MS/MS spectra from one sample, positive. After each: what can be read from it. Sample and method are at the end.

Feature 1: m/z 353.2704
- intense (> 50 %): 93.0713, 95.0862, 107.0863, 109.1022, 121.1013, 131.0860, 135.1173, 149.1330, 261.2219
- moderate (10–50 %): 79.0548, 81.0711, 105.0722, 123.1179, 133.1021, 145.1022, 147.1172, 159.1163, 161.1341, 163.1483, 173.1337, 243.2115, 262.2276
Fragments: 261.2219 C18H29O+, 135.1173 C10H15+, 109.1022 C8H13+, 93.0713 C7H9+. A weak lead: MG 18:3, C21H36O4, [M+H]+. Estimated probability 0.51. Elutes at 407 s.

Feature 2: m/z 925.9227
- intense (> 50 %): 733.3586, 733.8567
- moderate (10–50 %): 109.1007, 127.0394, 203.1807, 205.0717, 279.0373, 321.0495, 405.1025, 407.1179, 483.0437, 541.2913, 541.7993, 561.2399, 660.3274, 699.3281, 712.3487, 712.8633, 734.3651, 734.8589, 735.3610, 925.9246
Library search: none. No confident formula. Elutes at 351 s.

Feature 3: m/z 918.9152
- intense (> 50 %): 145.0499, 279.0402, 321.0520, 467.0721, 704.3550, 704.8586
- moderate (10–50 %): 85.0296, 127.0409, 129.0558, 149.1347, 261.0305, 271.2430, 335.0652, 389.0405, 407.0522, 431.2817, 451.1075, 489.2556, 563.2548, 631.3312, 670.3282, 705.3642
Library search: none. No confident formula. Fragments with one fitting formula: 129.0558 C6H9O3+, 85.0296 C4H5O2+. Elutes at 342 s.

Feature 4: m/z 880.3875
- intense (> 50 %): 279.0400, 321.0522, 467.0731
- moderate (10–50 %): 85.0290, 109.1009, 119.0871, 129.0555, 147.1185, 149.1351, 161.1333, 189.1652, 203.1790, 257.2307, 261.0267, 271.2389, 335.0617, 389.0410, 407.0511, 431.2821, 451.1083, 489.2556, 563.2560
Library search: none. No confident formula. Fragments with one fitting formula: 161.1333 C12H17+, 147.1185 C11H15+, 119.0871 C9H11+, 85.0290 C4H5O2+. Elutes at 369 s.

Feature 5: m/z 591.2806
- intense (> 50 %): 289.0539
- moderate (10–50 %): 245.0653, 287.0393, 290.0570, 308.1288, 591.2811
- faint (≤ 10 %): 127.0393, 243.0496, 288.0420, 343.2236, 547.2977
Assigned ions: 343.2236 C20H32NaO3+, 289.0539 C9H14NaO9+. Ion formula probably C29H44NaO11+. Estimated probability 0.66. Elutes at 364 s.

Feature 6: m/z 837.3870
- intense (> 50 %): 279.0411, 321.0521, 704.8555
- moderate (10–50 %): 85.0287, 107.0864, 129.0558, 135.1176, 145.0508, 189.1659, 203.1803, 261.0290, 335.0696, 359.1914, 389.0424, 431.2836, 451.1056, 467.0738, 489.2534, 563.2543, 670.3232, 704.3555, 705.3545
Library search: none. No confident formula. Fragments with one fitting formula: 135.1176 C10H15+, 129.0558 C6H9O3+, 107.0864 C8H11+, 85.0287 C4H5O2+. Elutes at 367 s.

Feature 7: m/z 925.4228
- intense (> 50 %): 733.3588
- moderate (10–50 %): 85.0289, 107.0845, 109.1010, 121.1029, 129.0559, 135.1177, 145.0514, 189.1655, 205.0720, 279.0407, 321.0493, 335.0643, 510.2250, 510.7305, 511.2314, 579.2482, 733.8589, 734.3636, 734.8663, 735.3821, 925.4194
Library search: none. No confident formula. Fragments with one fitting formula: 135.1177 C10H15+, 129.0559 C6H9O3+, 121.1029 C9H13+, 85.0289 C4H5O2+. Elutes at 362 s.

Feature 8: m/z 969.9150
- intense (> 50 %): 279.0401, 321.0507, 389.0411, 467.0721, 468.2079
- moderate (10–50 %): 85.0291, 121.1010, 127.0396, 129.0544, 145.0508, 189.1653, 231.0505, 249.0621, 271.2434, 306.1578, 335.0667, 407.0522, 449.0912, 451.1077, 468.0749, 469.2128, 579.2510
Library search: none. No confident formula. Fragments with one fitting formula: 85.0291 C4H5O2+. Elutes at 330 s.

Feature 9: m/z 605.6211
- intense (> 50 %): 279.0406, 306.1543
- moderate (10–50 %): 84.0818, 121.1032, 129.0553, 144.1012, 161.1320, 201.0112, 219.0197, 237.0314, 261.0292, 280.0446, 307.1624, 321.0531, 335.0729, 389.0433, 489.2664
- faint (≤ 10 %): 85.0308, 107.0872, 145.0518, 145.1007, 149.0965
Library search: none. No confident formula. Fragments with one fitting formula: 84.0818 C5H10N+. Often a marker: 84.0818 (lysine or pipecolate immonium); isomers are possible. Elutes at 334 s.

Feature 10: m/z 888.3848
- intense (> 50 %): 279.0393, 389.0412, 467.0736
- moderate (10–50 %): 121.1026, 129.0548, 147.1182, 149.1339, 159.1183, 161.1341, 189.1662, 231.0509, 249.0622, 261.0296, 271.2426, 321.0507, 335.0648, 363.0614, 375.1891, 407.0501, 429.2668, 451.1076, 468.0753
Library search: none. No confident formula. Fragments with one fitting formula: 161.1341 C12H17+, 159.1183 C12H15+, 149.1339 C11H17+, 147.1182 C11H15+, 121.1026 C9H13+. Elutes at 339 s.

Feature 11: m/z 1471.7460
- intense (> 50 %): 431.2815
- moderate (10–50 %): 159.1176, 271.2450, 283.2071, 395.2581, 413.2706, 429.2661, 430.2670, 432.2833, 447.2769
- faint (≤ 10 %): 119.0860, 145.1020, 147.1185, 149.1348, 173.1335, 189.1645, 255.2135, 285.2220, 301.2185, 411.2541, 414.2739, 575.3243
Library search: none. No confident formula. Fragments with one fitting formula: 173.1335 C13H17+, 159.1176 C12H15+, 147.1185 C11H15+, 145.1020 C11H13+, 119.0860 C9H11+. Elutes at 350 s.

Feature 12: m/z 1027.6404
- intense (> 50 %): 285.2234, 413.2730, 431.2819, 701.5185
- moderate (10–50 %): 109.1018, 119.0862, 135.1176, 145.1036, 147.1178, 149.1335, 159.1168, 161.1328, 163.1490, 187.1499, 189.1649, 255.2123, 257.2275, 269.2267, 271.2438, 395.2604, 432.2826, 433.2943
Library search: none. No confident formula. Fragments with one fitting formula: 163.1490 C12H19+, 161.1328 C12H17+, 149.1335 C11H17+, 147.1178 C11H15+, 135.1176 C10H15+, 119.0862 C9H11+, 109.1018 C8H13+. Elutes at 343 s.

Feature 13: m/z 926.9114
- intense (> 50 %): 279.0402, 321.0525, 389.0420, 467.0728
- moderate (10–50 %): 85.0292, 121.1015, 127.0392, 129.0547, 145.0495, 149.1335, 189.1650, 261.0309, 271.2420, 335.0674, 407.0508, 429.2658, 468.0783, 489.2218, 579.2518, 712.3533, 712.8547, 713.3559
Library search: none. No confident formula. Fragments with one fitting formula: 149.1335 C11H17+, 121.1015 C9H13+, 85.0292 C4H5O2+. Elutes at 335 s.

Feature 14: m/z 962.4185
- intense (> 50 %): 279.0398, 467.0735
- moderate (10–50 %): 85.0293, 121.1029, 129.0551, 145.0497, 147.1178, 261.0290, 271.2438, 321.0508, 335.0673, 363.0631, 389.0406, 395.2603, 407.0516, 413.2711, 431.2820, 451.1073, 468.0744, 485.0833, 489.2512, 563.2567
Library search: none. No confident formula. Fragments with one fitting formula: 147.1178 C11H15+, 121.1029 C9H13+, 85.0293 C4H5O2+. Elutes at 345 s.

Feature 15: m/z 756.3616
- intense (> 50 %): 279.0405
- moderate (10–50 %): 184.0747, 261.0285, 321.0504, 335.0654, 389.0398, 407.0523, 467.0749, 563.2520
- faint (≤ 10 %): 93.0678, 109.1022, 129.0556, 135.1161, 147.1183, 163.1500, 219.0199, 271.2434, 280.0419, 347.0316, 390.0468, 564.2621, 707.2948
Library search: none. No confident formula. Fragments with one fitting formula: 163.1500 C12H19+, 147.1183 C11H15+, 109.1022 C8H13+. Elutes at 387 s.

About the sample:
Source given for the study: food metagenome
Instrument: maXis
Preparation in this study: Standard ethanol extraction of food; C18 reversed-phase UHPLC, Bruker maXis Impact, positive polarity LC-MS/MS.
Run details: method: C18 RP-UHPLC, maXis Impact, positive LC-MS/MS; extract: ethanol; material: Pepper_hot_chili_raw
Dataset: GFOP - Food - Plate13 complex
